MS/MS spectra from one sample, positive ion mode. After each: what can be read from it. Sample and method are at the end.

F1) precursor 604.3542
89.0582[235]
133.0878[347]
177.1084[105]
293.1441[107]
305.1718[100]
547.3243[92]
587.3280[967] C26H51O14+ loss of NH3
588.3182[126] C25H50NO14+ loss of CH4
601.3051[96]
604.3516[1000] C26H54NO14+ precursor
What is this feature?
The ion is C26H54NO14+. A better scan would help confirm this. Estimated probability 0.96. tR 186 s.

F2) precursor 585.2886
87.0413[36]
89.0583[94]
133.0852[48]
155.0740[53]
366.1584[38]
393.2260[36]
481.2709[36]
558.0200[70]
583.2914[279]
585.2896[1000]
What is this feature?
Best ion formula, uncertain: C24H50KO13+. A better scan would help confirm this. tR 186 s.

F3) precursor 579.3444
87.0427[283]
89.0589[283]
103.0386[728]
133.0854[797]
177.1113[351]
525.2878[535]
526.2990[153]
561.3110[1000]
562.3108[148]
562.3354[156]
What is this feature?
Low-mass fragments fit 103.0386 C4H7O3+, 89.0589 C4H9O2+. Commonly read as 89.0589 (polyethylene glycol unit), though other structures fit. tR 187 s.

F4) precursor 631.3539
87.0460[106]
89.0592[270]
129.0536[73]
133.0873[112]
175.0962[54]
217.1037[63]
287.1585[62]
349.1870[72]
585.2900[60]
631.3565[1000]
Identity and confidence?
Best ion formula, uncertain: C28H55O15+. A better scan would help confirm this. tR 188 s.

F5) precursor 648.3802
87.0440[41] C4H7O2+
89.0581[84]
129.0546[28] C6H9O3+
133.0853[143]
155.0667[41]
177.1100[71]
631.3522[579] C28H55O15+ loss of NH3
632.3553[227]
633.3549[51]
648.3813[1000] C28H58NO15+ precursor
Best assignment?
Likely formula C28H54O15 ([M+NH4]+, ion C28H58NO15+). Estimated probability 0.90. tR 189 s.
Structure candidates for C28H54O15 [M+NH4]+, most likely first: OCCOCCOCCOCCOCCOCCOC1COC2C(OCCOCCOCCOCCOCCO)COC12 (in silico) (8%); O=C(O)CCCCC(=O)OCCOCCOCCOCCOCCOCCOCCOCCOCCOCCOCCO (5%); something else (87%)

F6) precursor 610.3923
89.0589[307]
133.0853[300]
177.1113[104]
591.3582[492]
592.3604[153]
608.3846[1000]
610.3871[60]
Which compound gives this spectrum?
[M+NH4]+ of C26H54O14, probably HO-PEG13-OH, OCCOCCOCCOCCOCCOCCOCCOCCOCCOCCOCCOCCOCCO. The selected precursor is its M+2 isotope peak. Estimated probability 0.74. tR 190 s.

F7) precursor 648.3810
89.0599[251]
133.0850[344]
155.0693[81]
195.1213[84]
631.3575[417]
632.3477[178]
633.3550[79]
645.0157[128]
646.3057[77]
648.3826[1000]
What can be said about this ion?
The ion is C28H58NO15+. A better scan would help confirm this. tR 190 s.

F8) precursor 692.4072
89.0594[64] C4H9O2+
125.0596[31] C7H9O2+
133.0859[168]
155.0682[50]
177.1100[54]
261.1399[27]
675.3784[299] C30H59O16+ loss of NH3
676.3809[140]
677.3799[26]
692.4059[1000] C30H62NO16+ precursor
What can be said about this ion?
Likely formula C30H58O16 ([M+NH4]+, ion C30H62NO16+). Estimated probability 0.89. tR 192 s.
Structure candidates for C30H58O16 [M+NH4]+, most likely first: OCCOCCOCCOCCOCCOCCOC1COC2C(OCCOCCOCCOCCOCCOCCO)COC12 (in silico) (8%); O=C(O)CCCCC(=O)OCCOCCOCCOCCOCCOCCOCCOCCOCCOCCOCCOCCO (4%); O=C(CCCCC(=O)OCCOCCOCCOCCOCCOCCO)OCCOCCOCCOCCOCCOCCO (in silico) (3%); something else (85%)

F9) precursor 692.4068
89.0592[115] C4H9O2+
125.0593[25] C7H9O2+
131.0718[23]
133.0855[185]
155.0697[41] C8H11O3+
177.1112[67]
675.3762[285] C30H59O16+ loss of NH3
676.3841[110]
677.3842[33]
692.4080[1000] C30H62NO16+ precursor
Identity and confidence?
Likely formula C30H58O16 ([M+NH4]+, ion C30H62NO16+). Estimated probability 0.86. tR 193 s.
Structure candidates for C30H58O16 [M+NH4]+, most likely first: OCCOCCOCCOCCOCCOCCOC1COC2C(OCCOCCOCCOCCOCCOCCO)COC12 (in silico) (8%); O=C(O)CCCCC(=O)OCCOCCOCCOCCOCCOCCOCCOCCOCCOCCOCCOCCO (4%); O=C(CCCCC(=O)OCCOCCOCCOCCOCCOCCO)OCCOCCOCCOCCOCCOCCO (in silico) (3%); something else (85%)

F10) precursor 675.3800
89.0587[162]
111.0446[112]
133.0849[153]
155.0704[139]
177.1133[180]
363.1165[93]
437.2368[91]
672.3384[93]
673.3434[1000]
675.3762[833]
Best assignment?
Best ion formula, uncertain: C30H59O16+. tR 194 s.

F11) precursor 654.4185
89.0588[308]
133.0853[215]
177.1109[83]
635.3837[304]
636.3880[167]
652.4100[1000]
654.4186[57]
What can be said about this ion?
Tentatively HO-PEG14-OH, OCCOCCOCCOCCOCCOCCOCCOCCOCCOCCOCCOCCOCCOCCO (C28H58O15, [M+NH4]+). The selected precursor is its M+2 isotope peak. Estimated probability 0.69. tR 196 s.

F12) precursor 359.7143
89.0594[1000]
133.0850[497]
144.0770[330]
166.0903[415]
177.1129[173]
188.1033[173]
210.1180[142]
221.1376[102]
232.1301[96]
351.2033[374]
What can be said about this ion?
Low-mass fragments fit 89.0594 C4H9O2+. Commonly read as 89.0594 (polyethylene glycol unit), though other structures fit. tR 198 s.

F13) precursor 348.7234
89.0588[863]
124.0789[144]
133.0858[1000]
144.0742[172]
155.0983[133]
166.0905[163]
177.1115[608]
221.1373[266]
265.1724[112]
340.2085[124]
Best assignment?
Low-mass fragments fit 89.0588 C4H9O2+. Commonly read as 89.0588 (polyethylene glycol unit), though other structures fit. tR 198 s.

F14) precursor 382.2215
87.0430[268] C4H7O2+
89.0594[1000] C4H9O2+
99.0439[134] C5H7O2+
133.0851[718]
155.0714[225]
175.0963[242] C8H15O4+
177.1112[274]
188.1056[158] C12H14NO+
219.1247[161] C13H17NO2+•
241.1404[172]
What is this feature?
Best ion formula, uncertain: C20H32NO6+. A better scan would help confirm this. Estimated probability 0.84. tR 200 s.

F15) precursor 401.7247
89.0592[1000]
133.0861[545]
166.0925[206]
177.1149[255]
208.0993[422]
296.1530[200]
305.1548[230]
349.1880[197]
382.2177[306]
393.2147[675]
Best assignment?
Low-mass fragments fit 89.0592 C4H9O2+. Commonly read as 89.0592 (polyethylene glycol unit), though other structures fit. tR 200 s.

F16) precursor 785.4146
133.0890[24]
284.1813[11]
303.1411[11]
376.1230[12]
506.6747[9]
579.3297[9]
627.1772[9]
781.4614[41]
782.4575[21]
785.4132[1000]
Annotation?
No confident match or formula. tR 200 s.

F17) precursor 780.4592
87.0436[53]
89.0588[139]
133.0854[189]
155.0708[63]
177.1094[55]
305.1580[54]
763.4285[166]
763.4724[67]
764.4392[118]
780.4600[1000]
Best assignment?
Losses from the precursor: NH3 to 763.4285. Low-mass fragments fit 155.0708 C8H11O3+, 89.0588 C4H9O2+, 87.0436 C4H7O2+. Commonly read as 89.0588 (polyethylene glycol unit), though other structures fit. tR 200 s.

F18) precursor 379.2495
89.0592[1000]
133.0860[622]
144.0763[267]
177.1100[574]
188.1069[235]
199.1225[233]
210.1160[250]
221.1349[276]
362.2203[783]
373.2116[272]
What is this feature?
Best ion formula, uncertain: C22H35O5+. A better scan would help confirm this. Much of the strong signal is not assigned to this ion. tR 202 s.

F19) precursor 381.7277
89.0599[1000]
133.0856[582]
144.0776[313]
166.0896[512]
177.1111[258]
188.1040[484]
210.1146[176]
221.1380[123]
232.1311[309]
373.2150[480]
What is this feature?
Low-mass fragments fit 89.0599 C4H9O2+. Commonly read as 89.0599 (polyethylene glycol unit), though other structures fit. tR 202 s.

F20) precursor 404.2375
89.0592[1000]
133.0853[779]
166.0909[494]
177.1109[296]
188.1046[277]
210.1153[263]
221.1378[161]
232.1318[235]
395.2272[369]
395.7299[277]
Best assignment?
Low-mass fragments fit 89.0592 C4H9O2+. Commonly read as 89.0592 (polyethylene glycol unit), though other structures fit. tR 204 s.

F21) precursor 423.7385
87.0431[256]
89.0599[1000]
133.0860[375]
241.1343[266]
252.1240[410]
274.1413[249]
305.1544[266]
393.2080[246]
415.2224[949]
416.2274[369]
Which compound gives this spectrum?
Low-mass fragments fit 89.0599 C4H9O2+, 87.0431 C4H7O2+. Commonly read as 89.0599 (polyethylene glycol unit), though other structures fit. tR 204 s.

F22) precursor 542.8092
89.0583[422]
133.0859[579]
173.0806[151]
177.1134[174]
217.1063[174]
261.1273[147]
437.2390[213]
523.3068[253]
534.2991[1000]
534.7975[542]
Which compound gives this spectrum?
Not annotated. tR 206 s.

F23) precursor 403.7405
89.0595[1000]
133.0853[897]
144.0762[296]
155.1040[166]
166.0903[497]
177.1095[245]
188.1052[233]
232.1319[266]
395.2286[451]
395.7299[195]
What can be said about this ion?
Low-mass fragments fit 89.0595 C4H9O2+. Commonly read as 89.0595 (polyethylene glycol unit), though other structures fit. tR 206 s.

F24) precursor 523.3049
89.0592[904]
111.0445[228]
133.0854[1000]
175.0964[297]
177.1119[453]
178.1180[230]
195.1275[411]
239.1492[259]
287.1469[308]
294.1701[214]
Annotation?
Low-mass fragments fit 111.0445 C6H7O2+, 89.0592 C4H9O2+. Commonly read as 89.0592 (polyethylene glycol unit), though other structures fit. tR 206 s.

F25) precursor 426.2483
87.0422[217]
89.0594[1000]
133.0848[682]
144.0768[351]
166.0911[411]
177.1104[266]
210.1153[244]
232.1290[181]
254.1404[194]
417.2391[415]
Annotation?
Low-mass fragments fit 89.0594 C4H9O2+. Commonly read as 89.0594 (polyethylene glycol unit), though other structures fit. tR 207 s.

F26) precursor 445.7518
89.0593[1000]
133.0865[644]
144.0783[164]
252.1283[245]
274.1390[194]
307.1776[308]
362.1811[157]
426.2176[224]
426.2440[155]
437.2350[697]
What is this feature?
Low-mass fragments fit 89.0593 C4H9O2+. Commonly read as 89.0593 (polyethylene glycol unit), though other structures fit. tR 207 s.

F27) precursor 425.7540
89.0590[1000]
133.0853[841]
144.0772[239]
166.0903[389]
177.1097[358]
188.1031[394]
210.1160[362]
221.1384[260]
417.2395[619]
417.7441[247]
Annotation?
Low-mass fragments fit 89.0590 C4H9O2+. Commonly read as 89.0590 (polyethylene glycol unit), though other structures fit. tR 208 s.

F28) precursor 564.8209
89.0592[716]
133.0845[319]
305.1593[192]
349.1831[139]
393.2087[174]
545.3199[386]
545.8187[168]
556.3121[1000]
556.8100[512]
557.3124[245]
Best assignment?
Low-mass fragments fit 89.0592 C4H9O2+. Commonly read as 89.0592 (polyethylene glycol unit), though other structures fit. tR 208 s.

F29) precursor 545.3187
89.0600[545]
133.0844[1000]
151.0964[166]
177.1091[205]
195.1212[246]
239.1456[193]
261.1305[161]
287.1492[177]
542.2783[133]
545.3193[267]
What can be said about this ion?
Best ion formula, uncertain: C24H49O13+. A better scan would help confirm this. tR 209 s.

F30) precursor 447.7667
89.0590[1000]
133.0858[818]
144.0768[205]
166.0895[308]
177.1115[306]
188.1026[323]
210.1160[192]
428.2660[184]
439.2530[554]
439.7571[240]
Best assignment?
Low-mass fragments fit 89.0590 C4H9O2+. Commonly read as 89.0590 (polyethylene glycol unit), though other structures fit. tR 211 s.

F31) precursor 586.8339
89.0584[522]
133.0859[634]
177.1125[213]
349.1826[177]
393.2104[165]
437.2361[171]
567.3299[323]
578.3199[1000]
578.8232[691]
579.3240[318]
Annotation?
Unknown. tR 211 s.

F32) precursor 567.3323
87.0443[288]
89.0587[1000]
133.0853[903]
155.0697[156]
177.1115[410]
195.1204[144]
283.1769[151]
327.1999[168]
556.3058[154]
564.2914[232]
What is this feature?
Low-mass fragments fit 89.0587 C4H9O2+, 87.0443 C4H7O2+. Commonly read as 89.0587 (polyethylene glycol unit), though other structures fit. tR 211 s.

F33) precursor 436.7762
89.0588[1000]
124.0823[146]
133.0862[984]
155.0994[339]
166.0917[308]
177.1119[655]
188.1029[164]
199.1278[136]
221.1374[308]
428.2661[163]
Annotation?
Low-mass fragments fit 89.0588 C4H9O2+. Commonly read as 89.0588 (polyethylene glycol unit), though other structures fit. tR 211 s.

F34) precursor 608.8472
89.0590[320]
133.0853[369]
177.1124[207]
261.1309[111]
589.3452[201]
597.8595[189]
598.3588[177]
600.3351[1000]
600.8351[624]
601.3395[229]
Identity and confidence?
Low-mass fragments fit 89.0590 C4H9O2+. Commonly read as 89.0590 (polyethylene glycol unit), though other structures fit. tR 212 s.

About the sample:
Source: Homo sapiens
Instrument: maXis
Study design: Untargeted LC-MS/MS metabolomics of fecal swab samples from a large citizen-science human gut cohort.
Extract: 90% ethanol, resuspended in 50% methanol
Material: feces
Clinical group: unhealthy (not otherwise specified)
Study: AmericanGut3K dataset
